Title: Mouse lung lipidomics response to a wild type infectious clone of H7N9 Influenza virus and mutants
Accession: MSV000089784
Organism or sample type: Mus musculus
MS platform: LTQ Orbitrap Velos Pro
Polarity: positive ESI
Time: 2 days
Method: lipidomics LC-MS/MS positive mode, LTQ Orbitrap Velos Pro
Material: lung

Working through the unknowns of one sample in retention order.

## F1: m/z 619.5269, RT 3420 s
[619.527] 100 = C39H71O5+ precursor
[601.516] 62 = C39H69O4+
[545.491] 94 = C36H65O3+
[527.480] 93 = C36H63O2+
[263.236] 18 = C18H31O+
[161.132] 20 = C12H17+
[149.132] 26 = C11H17+
[147.116] 18 = C11H15+
[137.132] 20 = C10H17+
[135.116] 34 = C10H15+
[133.101] 21 = C10H13+
[123.116] 36 = C9H15+
[121.101] 38 = C9H13+
[111.116] 22 = C8H15+
[109.101] 54 = C8H13+
[107.085] 18 = C8H11+
[97.101] 39 = C7H13+
[95.085] 64 = C7H11+
Annotation: C39H71O5+; most likely C39H70O5 as [M+H]+. No structure assigned.

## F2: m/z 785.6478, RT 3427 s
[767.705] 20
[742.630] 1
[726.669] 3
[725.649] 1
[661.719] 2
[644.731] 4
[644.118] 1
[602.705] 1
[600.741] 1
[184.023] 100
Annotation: Best ion formula, uncertain: C45H90N2O6P+.

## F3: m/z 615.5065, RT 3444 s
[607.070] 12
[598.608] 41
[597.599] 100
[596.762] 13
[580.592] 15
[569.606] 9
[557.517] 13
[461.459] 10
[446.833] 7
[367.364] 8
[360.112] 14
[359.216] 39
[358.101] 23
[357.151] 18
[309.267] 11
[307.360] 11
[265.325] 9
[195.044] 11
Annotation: Best ion formula, uncertain: C38H67N2O4+. This scan alone may not settle the call.

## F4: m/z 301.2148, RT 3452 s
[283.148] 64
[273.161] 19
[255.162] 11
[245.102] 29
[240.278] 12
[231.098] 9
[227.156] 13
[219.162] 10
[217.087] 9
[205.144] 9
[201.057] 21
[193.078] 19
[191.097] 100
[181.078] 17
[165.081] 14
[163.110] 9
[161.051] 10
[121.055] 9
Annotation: Ion formula C20H29O2+; adduct and structure open. This scan alone may not settle the call. Some main peaks are unassigned, so the spectrum may be mixed.

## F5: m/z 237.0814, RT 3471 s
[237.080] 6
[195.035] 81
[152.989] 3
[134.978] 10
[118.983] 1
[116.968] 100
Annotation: Likely calcium adduct ion: CaC8H21O3S+.

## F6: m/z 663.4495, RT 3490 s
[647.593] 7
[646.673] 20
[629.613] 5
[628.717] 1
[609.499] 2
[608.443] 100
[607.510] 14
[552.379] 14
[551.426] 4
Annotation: Ion formula C42H64O4P+; adduct and structure open. This scan alone may not settle the call. Some main peaks are unassigned, so the spectrum may be mixed.

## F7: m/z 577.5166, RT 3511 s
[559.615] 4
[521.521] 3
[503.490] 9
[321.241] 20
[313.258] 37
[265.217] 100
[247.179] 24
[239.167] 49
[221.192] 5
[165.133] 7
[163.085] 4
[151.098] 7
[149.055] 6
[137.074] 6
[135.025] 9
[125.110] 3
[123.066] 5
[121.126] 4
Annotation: Ion formula C37H69O4+; adduct and structure open. This scan alone may not settle the call.

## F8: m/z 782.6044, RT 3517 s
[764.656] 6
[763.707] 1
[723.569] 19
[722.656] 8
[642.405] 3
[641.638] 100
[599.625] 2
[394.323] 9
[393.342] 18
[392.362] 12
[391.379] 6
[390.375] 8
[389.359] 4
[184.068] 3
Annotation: Best ion formula, uncertain: C45H85NO7P+. This scan alone may not settle the call.

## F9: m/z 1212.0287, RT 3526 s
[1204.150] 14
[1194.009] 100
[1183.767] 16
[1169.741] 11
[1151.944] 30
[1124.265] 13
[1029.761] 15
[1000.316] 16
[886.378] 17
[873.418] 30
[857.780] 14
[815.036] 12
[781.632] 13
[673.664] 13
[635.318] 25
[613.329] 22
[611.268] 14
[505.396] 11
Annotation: Best ion formula, uncertain: C74H140NaO10+. This ion alone may not settle the call.

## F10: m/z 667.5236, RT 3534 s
[667.523] 100 = C41H72NaO5+ precursor
[383.255] 13 = C23H36NaO3+
[361.271] 4
[341.303] 34 = C21H41O3+
[334.902] 2
[327.227] 10 = C20H32NaO2+
[311.293] 7 = C20H39O2+
[285.095] 2
[255.002] 2
[223.195] 2
[213.196] 2
[193.915] 2
[129.054] 4 = C6H9O3+
[119.084] 2 = C9H11+
[109.101] 2 = C8H13+
[105.069] 2 = C8H9+
[95.085] 6 = C7H11+
[91.054] 3 = C7H7+
Annotation: Best ion formula, uncertain: C41H72NaO5+.

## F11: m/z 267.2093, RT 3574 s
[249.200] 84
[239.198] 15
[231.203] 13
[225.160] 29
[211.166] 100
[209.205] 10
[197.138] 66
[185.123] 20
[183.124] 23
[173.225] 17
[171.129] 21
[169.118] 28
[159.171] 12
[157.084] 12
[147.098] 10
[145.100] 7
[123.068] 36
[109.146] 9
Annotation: Ion formula C20H27+; adduct and structure open. This scan alone may not settle the call. Some main peaks are unassigned, so the spectrum may be mixed.

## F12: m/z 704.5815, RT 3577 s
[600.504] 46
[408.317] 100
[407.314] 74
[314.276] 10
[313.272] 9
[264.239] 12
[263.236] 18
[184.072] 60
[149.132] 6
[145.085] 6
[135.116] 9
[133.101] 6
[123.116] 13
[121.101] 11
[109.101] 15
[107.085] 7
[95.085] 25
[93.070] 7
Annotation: Small ions: 149.132 C11H17+, 135.116 C10H15+, 133.101 C10H13+, 123.116 C9H15+, 121.101 C9H13+, 109.101 C8H13+, 107.085 C8H11+, 95.085 C7H11+, 93.070 C7H9+.

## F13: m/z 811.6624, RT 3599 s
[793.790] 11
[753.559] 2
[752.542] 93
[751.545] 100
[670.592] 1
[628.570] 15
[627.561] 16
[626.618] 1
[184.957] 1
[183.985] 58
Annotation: Best ion formula, uncertain: C47H92N2O6P+. This ion alone may not settle the call. Some main peaks are unassigned, so the spectrum may be mixed.

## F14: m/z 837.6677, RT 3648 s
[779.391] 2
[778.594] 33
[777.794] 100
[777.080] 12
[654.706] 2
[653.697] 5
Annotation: Best ion formula, uncertain: C47H93N2NaO6P+. What was isolated is the M+2 isotope of that ion.

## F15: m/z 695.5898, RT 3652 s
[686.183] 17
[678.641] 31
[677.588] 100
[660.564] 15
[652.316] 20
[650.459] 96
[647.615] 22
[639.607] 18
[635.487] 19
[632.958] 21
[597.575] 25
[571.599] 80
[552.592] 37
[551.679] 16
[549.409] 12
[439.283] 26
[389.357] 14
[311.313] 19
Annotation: Best ion formula, uncertain: C41H79N2O6+. This ion alone may not settle the call.

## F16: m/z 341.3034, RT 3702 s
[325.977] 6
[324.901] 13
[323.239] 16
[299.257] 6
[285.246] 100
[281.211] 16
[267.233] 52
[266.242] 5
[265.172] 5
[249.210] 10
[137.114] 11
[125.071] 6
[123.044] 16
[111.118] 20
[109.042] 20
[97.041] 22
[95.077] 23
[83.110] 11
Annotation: Ion formula C21H41O3+; adduct and structure open. This scan alone may not settle the call. Some main peaks are unassigned, so the spectrum may be mixed.

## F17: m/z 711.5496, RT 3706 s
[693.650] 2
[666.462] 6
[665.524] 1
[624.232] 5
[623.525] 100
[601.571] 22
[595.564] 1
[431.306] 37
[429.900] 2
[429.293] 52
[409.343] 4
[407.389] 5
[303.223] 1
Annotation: Ion formula C43H76NaO6+; adduct and structure open. This scan alone may not settle the call.

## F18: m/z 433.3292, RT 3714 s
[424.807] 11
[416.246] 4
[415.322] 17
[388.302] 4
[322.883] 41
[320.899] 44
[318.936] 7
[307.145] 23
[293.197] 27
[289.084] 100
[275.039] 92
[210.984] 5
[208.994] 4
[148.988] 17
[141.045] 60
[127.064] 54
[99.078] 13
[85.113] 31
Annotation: Best ion formula, uncertain: C27H45O4+. This spectrum alone may not be enough to confirm it. Some main peaks are unassigned, so the spectrum may be mixed.

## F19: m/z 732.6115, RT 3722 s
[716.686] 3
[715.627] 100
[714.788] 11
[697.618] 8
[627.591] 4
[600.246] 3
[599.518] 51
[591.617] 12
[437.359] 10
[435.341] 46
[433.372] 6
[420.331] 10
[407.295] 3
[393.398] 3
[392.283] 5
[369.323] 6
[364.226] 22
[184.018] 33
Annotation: Ion formula C45H82NO6+; adduct and structure open. This scan alone may not settle the call. Some main peaks are unassigned, so the spectrum may be mixed.

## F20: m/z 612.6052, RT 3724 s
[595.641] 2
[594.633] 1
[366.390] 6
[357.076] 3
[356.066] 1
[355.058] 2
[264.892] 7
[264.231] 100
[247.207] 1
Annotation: Tentative formulas, best first: C42H78NO+, score 0.61.

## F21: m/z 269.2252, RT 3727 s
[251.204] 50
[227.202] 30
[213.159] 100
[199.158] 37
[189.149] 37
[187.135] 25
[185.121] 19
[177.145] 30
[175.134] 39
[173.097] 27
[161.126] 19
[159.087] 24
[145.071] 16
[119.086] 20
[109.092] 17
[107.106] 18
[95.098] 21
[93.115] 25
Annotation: Small ions: 119.086 C9H11+.

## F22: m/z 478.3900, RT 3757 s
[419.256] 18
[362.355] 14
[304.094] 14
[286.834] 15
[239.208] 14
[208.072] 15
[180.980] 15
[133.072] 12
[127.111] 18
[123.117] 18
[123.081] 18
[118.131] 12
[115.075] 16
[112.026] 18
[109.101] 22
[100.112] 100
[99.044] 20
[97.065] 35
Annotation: Small ions: 127.111 C8H15O+, 123.117 C9H15+, 123.081 C8H11O+, 115.075 C6H11O2+, 109.101 C8H13+, 100.112 C6H14N+, 99.044 C5H7O2+, 97.065 C6H9O+. Tentative formulas, best first: C26H56NO4S+, score 0.15.

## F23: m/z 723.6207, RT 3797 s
[707.635] 9
[706.617] 29 = C43H82N2O5+•
[682.360] 2
[681.567] 16
[680.686] 3
[679.486] 69
[661.701] 6
[626.526] 4
[623.536] 25
[600.572] 5 = C40H74NO2+
[591.600] 6
[573.799] 2
[425.348] 2
[409.398] 3
[386.320] 2
[369.399] 4
[364.249] 100 = C21H34NO4+
[361.272] 27 = C23H37O3+
Annotation: Best ion formula, uncertain: C43H83N2O6+. This ion alone may not settle the call.

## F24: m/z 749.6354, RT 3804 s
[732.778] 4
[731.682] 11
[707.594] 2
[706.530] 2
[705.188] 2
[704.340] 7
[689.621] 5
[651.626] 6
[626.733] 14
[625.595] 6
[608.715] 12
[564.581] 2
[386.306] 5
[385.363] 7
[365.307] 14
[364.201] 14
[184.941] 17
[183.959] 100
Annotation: Ion formula C45H85N2O6+; adduct and structure open. This ion alone may not settle the call.

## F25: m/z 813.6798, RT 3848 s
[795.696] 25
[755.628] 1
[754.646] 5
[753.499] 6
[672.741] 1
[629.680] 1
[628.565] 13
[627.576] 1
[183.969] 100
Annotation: Best ion formula, uncertain: C47H94N2O6P+. This scan alone may not settle the call.
